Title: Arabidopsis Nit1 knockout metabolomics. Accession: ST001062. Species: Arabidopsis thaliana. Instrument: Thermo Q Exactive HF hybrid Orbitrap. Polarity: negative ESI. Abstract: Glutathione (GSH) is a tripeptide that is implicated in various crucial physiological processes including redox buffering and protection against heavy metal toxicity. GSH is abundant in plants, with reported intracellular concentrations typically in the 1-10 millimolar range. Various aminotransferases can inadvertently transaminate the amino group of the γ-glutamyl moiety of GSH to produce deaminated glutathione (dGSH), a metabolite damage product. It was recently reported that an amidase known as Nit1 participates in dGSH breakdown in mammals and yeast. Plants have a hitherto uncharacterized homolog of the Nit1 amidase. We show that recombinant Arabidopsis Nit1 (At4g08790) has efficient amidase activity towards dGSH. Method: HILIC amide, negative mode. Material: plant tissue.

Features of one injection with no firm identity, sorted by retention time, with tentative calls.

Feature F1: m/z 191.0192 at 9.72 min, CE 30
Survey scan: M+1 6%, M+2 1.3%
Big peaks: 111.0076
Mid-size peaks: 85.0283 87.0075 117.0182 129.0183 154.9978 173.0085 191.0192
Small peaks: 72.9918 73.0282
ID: Likely Citric acid, O=C(O)CC(O)(CC(=O)O)C(=O)O or a close isomer (C6H8O7, [M-H]-). Confidence 0.81.
Possible structures for C6H8O7 [M-H]- (probability): Citric acid, O=C(O)CC(O)(CC(=O)O)C(=O)O (0.46); something else (0.54)
Assigned peaks: m/z 191.0192 C6H7O7- (precursor); m/z 173.0085 C6H5O6- (loss of H2O); m/z 129.0183 C5H5O4- (loss of CH2O3); m/z 117.0182 C4H5O4- (loss of C2H2O3); m/z 111.0076 C5H3O3- (loss of CH4O4); m/z 87.0075 C3H3O3-; m/z 85.0283 C4H5O2-; m/z 73.0282 C3H5O2-; m/z 72.9918 C2HO3-

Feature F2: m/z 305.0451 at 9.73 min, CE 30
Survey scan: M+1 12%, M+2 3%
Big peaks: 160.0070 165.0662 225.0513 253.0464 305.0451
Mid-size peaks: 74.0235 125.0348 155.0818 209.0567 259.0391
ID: Ion formula probably C10H13N2O7S-.

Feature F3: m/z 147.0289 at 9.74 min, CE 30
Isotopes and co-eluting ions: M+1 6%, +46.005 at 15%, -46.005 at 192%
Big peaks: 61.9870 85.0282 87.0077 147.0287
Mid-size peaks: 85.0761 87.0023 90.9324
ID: Ion formula C5H7O5-; adduct and structure open. Possibly formed in the source. Confidence 0.97.
Assigned peaks: m/z 147.0287 C5H7O5- (precursor); m/z 87.0077 C3H3O3- (loss of C2H4O2); m/z 85.0282 C4H5O2- (loss of CH2O3)

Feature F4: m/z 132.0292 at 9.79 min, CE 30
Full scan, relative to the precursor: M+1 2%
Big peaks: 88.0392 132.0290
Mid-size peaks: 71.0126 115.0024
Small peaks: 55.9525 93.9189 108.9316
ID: Tentatively Aspartic acid, NC(CC(=O)O)C(=O)O (C4H7NO4, [M-H]-). Confidence 0.54.
Possible structures for C4H7NO4 [M-H]- (probability): Aspartic acid, NC(CC(=O)O)C(=O)O (0.54); something else (0.46)
Assigned peaks: m/z 132.0290 C4H6NO4- (precursor); m/z 115.0024 C4H3O4- (loss of NH3); m/z 88.0392 C3H6NO2- (loss of CO2); m/z 71.0126 C3H3O2- (loss of CH3NO2)

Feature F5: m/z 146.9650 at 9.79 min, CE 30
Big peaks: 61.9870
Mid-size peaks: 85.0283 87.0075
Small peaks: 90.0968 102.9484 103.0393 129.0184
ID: Formula: undetermined. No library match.

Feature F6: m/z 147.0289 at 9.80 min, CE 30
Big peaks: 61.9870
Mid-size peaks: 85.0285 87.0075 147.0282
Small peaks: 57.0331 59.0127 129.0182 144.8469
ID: Ion formula C5H7O5-; adduct and structure open. Much of the strong signal is not assigned to this ion. The spectrum may be mixed.

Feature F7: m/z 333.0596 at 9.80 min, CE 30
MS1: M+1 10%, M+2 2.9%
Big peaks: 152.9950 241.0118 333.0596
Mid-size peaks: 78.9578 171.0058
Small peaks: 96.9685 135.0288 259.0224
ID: Precursor loses C6H10O5 to 171.0058, C6H12O6 to 152.9950. Tentative formulas, best first: C10H14N4O7P- 0.41. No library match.

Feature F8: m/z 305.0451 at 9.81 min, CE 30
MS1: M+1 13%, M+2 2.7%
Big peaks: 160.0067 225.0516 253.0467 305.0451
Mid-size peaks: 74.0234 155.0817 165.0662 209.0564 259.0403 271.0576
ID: Ion formula probably C10H13N2O7S-.

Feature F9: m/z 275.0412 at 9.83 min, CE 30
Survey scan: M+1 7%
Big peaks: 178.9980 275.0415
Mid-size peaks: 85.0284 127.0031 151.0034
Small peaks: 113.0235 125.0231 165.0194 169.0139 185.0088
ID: Ion formula probably C10H11O9-. Confidence 0.66.
Assigned peaks: m/z 275.0415 C10H11O9- (precursor); m/z 185.0088 C7H5O6- (loss of C3H6O3); m/z 127.0031 C5H3O4-; m/z 125.0231 C6H5O3-; m/z 113.0235 C5H5O3-; m/z 85.0284 C4H5O2-

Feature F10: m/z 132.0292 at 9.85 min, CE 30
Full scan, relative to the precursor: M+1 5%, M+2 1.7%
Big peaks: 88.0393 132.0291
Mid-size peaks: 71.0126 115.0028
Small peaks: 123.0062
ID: Tentatively Aspartic acid, NC(CC(=O)O)C(=O)O (C4H7NO4, [M-H]-). Confidence 0.55.
Possible structures for C4H7NO4 [M-H]- (probability): Aspartic acid, NC(CC(=O)O)C(=O)O (0.55); something else (0.45)
Assigned peaks: m/z 132.0291 C4H6NO4- (precursor); m/z 115.0028 C4H3O4- (loss of NH3); m/z 88.0393 C3H6NO2- (loss of CO2); m/z 71.0126 C3H3O2- (loss of CH3NO2)

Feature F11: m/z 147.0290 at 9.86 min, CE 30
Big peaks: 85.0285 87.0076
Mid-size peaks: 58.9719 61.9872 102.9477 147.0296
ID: Ion formula probably C5H7O5-. This scan alone may not settle the call. Confidence 0.89. The spectrum may be mixed.
Assigned peaks: m/z 147.0296 C5H7O5- (precursor); m/z 87.0076 C3H3O3- (loss of C2H4O2); m/z 85.0285 C4H5O2- (loss of CH2O3)

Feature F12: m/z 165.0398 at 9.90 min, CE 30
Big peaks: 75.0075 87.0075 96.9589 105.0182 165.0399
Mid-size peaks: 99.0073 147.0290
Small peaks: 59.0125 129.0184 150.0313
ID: Ion formula probably C5H9O6-. Confidence 0.79.
Assigned peaks: m/z 165.0399 C5H9O6- (precursor); m/z 147.0290 C5H7O5- (loss of H2O); m/z 129.0184 C5H5O4- (loss of 2 H2O); m/z 105.0182 C3H5O4- (loss of C2H4O2); m/z 99.0073 C4H3O3- (loss of CH6O3); m/z 87.0075 C3H3O3- (loss of C2H6O3); m/z 75.0075 C2H3O3- (loss of C3H6O3); m/z 59.0125 C2H3O2-

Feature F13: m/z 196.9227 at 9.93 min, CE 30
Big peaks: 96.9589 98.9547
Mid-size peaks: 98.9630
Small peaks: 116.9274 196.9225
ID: Likely inorganic or metal-containing ion. Confidence 0.80.

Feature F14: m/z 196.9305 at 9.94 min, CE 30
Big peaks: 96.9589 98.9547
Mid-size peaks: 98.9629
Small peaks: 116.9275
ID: Likely inorganic or metal-containing ion. Confidence 0.80. The spectrum may be mixed.

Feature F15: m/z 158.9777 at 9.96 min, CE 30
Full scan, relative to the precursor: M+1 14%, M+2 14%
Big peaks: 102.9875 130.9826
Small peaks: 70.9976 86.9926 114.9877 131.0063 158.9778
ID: Likely magnesium adduct ion: MgC3H3O6-. Confidence 0.86.

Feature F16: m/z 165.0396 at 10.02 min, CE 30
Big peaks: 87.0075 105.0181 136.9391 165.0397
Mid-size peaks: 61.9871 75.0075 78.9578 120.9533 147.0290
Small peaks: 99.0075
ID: Ion formula probably C5H9O6-. The spectrum may be mixed.

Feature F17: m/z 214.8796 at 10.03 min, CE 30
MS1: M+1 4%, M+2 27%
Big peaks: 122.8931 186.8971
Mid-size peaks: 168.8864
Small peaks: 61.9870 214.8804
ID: Likely inorganic or metal-containing ion. Confidence 0.80.

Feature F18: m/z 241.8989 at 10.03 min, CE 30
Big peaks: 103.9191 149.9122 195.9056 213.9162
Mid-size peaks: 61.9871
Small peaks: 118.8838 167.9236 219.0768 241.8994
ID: Likely inorganic or metal-containing ion. Confidence 0.80.

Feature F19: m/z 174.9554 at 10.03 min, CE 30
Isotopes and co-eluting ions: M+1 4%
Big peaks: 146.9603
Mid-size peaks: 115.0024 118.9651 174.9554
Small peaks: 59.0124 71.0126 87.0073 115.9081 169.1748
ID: Likely inorganic or metal-containing ion. Confidence 0.80.

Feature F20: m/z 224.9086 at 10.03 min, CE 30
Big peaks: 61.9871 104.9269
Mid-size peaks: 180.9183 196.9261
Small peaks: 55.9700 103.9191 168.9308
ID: Likely inorganic or metal-containing ion. Confidence 0.80.

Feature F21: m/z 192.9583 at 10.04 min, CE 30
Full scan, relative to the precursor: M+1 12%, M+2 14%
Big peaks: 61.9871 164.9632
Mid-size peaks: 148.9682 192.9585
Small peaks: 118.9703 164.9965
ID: Likely inorganic or metal-containing ion. This scan alone may not settle the call. Confidence 0.78.

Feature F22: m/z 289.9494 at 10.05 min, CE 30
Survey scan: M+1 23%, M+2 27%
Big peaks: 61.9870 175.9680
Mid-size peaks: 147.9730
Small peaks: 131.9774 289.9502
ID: Likely inorganic or metal-containing ion. Confidence 0.80.

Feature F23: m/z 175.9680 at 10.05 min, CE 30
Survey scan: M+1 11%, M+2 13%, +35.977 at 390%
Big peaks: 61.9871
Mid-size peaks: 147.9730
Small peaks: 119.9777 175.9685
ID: Likely inorganic or metal-containing ion. Confidence 0.80.

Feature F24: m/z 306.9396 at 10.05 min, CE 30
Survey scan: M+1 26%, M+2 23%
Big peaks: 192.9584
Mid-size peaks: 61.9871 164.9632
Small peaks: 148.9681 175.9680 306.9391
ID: Likely inorganic or metal-containing ion. Confidence 0.80.

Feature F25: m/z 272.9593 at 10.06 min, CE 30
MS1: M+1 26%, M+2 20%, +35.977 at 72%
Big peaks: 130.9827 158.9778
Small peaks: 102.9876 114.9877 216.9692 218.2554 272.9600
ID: Likely inorganic or metal-containing ion. Confidence 0.80.

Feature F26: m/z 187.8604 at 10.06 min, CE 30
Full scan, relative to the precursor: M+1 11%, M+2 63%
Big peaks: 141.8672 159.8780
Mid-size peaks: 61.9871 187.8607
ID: Likely inorganic or metal-containing ion. Confidence 0.80.

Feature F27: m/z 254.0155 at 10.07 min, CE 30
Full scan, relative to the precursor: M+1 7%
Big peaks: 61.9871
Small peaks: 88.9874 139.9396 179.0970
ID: Likely inorganic or metal-containing ion. Confidence 0.65.

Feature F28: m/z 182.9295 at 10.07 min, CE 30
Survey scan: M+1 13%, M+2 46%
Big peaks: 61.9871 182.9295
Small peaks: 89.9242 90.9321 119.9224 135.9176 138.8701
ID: Likely inorganic or metal-containing ion. This scan alone may not settle the call. Confidence 0.78.

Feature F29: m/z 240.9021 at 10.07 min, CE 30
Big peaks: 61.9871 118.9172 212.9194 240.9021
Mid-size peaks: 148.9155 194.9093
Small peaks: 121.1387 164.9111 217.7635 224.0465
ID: Likely inorganic or metal-containing ion. Confidence 0.80.

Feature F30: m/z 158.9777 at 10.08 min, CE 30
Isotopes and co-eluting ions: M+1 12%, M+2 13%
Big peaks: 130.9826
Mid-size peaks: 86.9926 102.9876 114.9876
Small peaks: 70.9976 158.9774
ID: Likely magnesium adduct ion: MgC3H3O6-. Confidence 0.86.

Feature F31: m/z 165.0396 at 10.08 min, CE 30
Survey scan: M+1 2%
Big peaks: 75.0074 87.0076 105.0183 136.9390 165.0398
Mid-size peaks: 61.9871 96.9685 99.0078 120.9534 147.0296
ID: Ion formula probably C5H9O6-. Confidence 0.87.
Assigned peaks: m/z 165.0398 C5H9O6- (precursor); m/z 147.0296 C5H7O5- (loss of H2O); m/z 105.0183 C3H5O4- (loss of C2H4O2); m/z 99.0078 C4H3O3- (loss of CH6O3); m/z 87.0076 C3H3O3- (loss of C2H6O3); m/z 75.0074 C2H3O3- (loss of C3H6O3)

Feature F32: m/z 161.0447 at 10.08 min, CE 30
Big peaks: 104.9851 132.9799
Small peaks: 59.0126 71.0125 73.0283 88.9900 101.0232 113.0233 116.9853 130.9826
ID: Likely formula C6H10O5 ([M-H]-, ion C6H9O5-). Much of the strong signal is not assigned to this ion. The spectrum may be mixed.

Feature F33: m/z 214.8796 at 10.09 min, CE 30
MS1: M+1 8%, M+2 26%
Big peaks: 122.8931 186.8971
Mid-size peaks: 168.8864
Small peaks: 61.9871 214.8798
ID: Likely inorganic or metal-containing ion. Confidence 0.80.

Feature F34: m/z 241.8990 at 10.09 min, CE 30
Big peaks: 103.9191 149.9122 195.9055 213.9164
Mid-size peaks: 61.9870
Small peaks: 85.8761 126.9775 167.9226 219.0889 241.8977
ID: Likely inorganic or metal-containing ion. Confidence 0.80.
